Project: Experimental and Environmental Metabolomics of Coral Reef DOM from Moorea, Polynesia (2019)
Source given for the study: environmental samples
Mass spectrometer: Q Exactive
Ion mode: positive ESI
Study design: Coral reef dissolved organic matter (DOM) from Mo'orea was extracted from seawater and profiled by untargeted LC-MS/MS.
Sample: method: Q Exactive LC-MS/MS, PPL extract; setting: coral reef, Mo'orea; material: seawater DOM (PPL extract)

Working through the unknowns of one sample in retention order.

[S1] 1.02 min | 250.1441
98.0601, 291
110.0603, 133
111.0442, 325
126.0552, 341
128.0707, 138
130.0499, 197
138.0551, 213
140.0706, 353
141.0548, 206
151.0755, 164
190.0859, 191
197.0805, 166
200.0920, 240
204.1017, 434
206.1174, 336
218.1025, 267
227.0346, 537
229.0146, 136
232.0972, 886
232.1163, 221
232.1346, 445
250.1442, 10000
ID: Tentative composition C14H20NO3+. Estimated probability 0.79.
Peak formulas, by exact mass: m/z 98.0601 C5H8NO+ | m/z 110.0603 C6H8NO+ | m/z 111.0442 C6H7O2+ | m/z 126.0552 C6H8NO2+ | m/z 128.0707 C6H10NO2+ | m/z 130.0499 C5H8NO3+ | m/z 138.0551 C7H8NO2+ | m/z 140.0706 C7H10NO2+ | m/z 141.0548 C7H9O3+ | m/z 151.0755 C9H11O2+ | m/z 190.0859 C11H12NO2+ | m/z 204.1017 C12H14NO2+ | m/z 206.1174 C12H16NO2+ | m/z 250.1442 C14H20NO3+ precursor

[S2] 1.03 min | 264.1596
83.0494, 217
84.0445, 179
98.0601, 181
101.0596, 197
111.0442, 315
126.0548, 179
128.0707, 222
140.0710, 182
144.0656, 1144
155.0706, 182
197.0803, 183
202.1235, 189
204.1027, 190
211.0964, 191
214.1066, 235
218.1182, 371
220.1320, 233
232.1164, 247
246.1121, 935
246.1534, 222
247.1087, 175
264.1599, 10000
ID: Tentative composition C15H22NO3+. Estimated probability 0.65.
Peak formulas, by exact mass: m/z 83.0494 C5H7O+ | m/z 84.0445 C4H6NO+ | m/z 98.0601 C5H8NO+ | m/z 101.0596 C5H9O2+ | m/z 111.0442 C6H7O2+ | m/z 126.0548 C6H8NO2+ | m/z 128.0707 C6H10NO2+ | m/z 140.0710 C7H10NO2+ | m/z 144.0656 C6H10NO3+ | m/z 155.0706 C8H11O3+ | m/z 202.1235 C13H16NO+ | m/z 204.1027 C12H14NO2+ | m/z 218.1182 C13H16NO2+ | m/z 264.1599 C15H22NO3+ precursor

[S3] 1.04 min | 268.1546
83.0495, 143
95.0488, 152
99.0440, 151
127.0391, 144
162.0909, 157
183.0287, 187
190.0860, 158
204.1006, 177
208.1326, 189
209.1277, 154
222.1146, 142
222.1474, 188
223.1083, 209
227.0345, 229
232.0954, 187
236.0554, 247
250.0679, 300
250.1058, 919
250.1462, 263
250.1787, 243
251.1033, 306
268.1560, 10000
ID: Ion C14H22NO4+, likely [M+H]+ of C14H21NO4; structure open.
